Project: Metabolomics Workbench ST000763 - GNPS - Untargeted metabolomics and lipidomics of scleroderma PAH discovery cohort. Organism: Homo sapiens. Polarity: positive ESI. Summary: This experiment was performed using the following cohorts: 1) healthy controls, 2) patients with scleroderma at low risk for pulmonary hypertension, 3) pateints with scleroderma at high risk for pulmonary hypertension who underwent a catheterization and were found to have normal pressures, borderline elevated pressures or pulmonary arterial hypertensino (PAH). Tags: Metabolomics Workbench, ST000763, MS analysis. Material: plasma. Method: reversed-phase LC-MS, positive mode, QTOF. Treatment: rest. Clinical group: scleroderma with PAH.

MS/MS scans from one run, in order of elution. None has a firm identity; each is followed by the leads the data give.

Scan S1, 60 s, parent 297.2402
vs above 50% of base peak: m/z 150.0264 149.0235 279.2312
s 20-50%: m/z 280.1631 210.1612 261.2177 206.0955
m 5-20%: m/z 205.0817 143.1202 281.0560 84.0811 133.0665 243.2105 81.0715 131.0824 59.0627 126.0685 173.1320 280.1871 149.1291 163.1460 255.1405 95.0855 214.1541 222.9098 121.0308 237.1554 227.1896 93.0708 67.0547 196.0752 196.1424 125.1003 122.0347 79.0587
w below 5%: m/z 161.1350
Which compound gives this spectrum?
Precursor loses H2O to 279.2312. Small ions: 95.0855 C7H11+, 93.0708 C7H9+, 84.0811 C5H10N+, 67.0547 C5H7+.

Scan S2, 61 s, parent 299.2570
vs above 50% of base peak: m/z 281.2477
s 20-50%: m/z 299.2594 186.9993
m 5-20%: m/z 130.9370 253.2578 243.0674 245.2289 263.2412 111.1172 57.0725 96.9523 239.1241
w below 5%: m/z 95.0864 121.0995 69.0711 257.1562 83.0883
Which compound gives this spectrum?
Ion C18H35O3+, likely [M+H]+ of C18H34O3; structure open. This scan alone may not settle the call. (p = 0.82).
Candidates, with the chance of each: 10-Oxooctadecanoic acid, CCCCCCCCC(=O)CCCCCCCCC(=O)O as [M+H]+ 0.20 | 8-[3-(2-hydroxyoctyl)oxiran-2-yl]octanal, CCCCCCC(O)CC1OC1CCCCCCCC=O as [M+H]+ 0.11 | 9-Oxooctadecanoic acid, CCCCCCCCCC(=O)CCCCCCCC(=O)O as [M+H]+ 0.05 | 12-Oxooctadecanoic acid, CCCCCCC(=O)CCCCCCCCCCC(=O)O as [M+H]+ 0.05 | 9,10-Dihydroxystearic acid, CCCCCCCCC(O)C(O)CCCCCCCC(=O)O as [M+H-H2O]+ 0.04 | something else 0.55
Assigned peaks: m/z 299.2594 C18H35O3+ precursor | m/z 281.2477 C18H33O2+ | m/z 111.1172 C8H15+ | m/z 95.0864 C7H11+

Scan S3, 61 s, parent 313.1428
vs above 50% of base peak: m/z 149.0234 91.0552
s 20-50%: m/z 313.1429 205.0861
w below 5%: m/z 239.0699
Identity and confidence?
[M+H]+ of C19H20O4; probably Benzyl butyl phthalate, CCCCOC(=O)c1ccccc1C(=O)OCc1ccccc1 or a near isomer. Class: Benzene and substituted derivatives. (p = 0.81).
Candidates for C19H20O4 [M+H]+, with the chance of each: Benzyl butyl phthalate, CCCCOC(=O)c1ccccc1C(=O)OCc1ccccc1 0.45 | something else 0.55
Assigned peaks: m/z 313.1429 C19H21O4+ precursor | m/z 239.0699 C15H11O3+ | m/z 205.0861 C12H13O3+ | m/z 149.0234 C8H5O3+ | m/z 91.0552 C7H7+

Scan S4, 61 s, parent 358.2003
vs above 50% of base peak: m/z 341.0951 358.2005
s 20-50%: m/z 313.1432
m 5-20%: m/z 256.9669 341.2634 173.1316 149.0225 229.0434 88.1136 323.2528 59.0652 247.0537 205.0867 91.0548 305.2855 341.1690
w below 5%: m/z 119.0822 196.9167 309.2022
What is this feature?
Best ion formula, uncertain: C21H28NO4+. The call may need more than this one scan.

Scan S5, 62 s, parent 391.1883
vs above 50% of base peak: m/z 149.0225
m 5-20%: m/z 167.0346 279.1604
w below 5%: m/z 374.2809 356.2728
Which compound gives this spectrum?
Best ion formula, uncertain: C23H28NaO4+. This ion alone may not settle the call. (p = 0.77).
Assigned peaks: m/z 279.1604 C16H23O4+ | m/z 167.0346 C8H7O4+ | m/z 149.0225 C8H5O3+

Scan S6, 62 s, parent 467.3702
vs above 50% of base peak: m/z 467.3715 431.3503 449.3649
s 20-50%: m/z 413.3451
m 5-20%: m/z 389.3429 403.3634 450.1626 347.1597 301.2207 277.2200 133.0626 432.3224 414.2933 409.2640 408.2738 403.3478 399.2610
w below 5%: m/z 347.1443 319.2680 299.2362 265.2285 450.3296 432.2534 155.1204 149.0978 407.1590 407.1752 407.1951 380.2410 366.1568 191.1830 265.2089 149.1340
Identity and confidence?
Best ion formula, uncertain: C28H51O5+. This scan alone may not settle the call. (p = 0.81).
Assigned peaks: m/z 467.3715 C28H51O5+ precursor | m/z 449.3649 C28H49O4+ | m/z 431.3503 C28H47O3+ | m/z 389.3429 C26H45O2+

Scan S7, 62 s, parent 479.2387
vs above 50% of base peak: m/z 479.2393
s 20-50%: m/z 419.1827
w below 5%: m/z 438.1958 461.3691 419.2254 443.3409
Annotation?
Best ion formula, uncertain: C27H36NaO6+. This scan alone may not settle the call. (p = 0.89).
Assigned peaks: m/z 479.2393 C27H36NaO6+ precursor | m/z 419.1827 C24H28NaO5+

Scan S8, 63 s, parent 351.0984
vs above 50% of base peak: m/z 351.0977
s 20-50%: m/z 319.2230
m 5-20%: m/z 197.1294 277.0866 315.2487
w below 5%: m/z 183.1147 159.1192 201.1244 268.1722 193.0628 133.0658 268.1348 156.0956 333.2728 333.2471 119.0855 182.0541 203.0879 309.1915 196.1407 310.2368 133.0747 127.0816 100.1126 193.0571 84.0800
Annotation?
Best ion formula, uncertain: C19H20KO4+. This ion alone may not settle the call.

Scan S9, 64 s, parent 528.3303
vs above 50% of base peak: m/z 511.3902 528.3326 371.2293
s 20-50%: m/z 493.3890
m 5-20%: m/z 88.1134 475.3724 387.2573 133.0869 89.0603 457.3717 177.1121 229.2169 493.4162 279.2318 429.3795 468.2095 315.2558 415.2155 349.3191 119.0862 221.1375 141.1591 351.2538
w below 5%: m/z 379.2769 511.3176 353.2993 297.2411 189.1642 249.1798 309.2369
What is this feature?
Small ions: 133.0869 C6H13O3+, 119.0862 C9H11+, 89.0603 C4H9O2+.

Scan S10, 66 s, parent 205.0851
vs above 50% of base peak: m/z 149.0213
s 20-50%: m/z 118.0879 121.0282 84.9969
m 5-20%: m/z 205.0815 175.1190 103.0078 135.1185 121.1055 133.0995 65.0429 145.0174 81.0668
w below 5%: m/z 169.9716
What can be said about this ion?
Ion formula C12H13O3+; adduct and structure open.

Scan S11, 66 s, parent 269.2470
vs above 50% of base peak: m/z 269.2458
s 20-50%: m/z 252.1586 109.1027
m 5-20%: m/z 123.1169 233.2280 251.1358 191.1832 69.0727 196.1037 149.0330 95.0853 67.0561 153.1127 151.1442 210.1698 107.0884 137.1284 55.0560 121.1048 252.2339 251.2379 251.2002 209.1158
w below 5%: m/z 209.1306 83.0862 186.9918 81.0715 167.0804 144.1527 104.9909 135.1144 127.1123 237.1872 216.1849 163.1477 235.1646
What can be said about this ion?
Ion formula C17H33O2+; adduct and structure open.

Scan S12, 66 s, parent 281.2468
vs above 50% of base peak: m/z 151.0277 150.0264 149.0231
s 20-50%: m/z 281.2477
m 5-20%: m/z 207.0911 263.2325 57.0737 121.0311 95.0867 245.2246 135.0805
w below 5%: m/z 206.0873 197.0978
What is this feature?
Best ion formula, uncertain: C18H33O2+. This scan alone may not settle the call. Some main peaks are unassigned, so the spectrum may be mixed.

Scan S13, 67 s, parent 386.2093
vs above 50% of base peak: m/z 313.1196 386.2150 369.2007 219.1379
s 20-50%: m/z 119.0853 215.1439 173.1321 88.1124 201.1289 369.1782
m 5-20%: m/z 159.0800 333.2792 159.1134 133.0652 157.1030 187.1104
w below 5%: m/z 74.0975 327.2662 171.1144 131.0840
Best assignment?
Small ions: 173.1321 C13H17+, 119.0853 C9H11+, 88.1124 C5H14N+.

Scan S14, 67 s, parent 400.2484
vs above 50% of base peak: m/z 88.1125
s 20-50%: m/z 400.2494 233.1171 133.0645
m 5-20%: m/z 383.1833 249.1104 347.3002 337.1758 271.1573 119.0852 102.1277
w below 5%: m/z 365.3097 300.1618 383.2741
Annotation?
Formula candidates: C24H34NO4+ (score 0.52, explains 59%). Top candidate: [M+H]+ of C24H33NO4. Assuming C24H34NO4+: peaks explained: 300.1618 C18H22NO3+, 233.1171 C14H17O3+, 133.0645 C9H9O+, 119.0852 C9H11+, 102.1277 C6H16N+, 88.1125 C5H14N+.

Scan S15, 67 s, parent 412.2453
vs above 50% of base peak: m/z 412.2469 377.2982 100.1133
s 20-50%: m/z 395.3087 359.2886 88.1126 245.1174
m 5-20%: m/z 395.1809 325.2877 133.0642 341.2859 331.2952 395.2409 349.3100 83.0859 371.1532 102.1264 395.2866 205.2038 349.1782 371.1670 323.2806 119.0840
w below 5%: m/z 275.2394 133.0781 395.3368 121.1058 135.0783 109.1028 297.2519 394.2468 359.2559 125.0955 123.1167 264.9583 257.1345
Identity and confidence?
Small ions: 123.1167 C9H15+, 88.1126 C5H14N+, 83.0859 C6H11+.

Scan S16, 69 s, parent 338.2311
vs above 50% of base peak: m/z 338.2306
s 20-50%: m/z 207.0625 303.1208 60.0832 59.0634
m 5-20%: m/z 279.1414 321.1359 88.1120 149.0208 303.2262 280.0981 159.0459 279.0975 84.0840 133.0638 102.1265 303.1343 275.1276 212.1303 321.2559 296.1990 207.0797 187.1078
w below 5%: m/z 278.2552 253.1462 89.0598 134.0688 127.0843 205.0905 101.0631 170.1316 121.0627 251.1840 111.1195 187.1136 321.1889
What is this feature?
Small ions: 89.0598 C4H9O2+, 88.1120 C5H14N+.
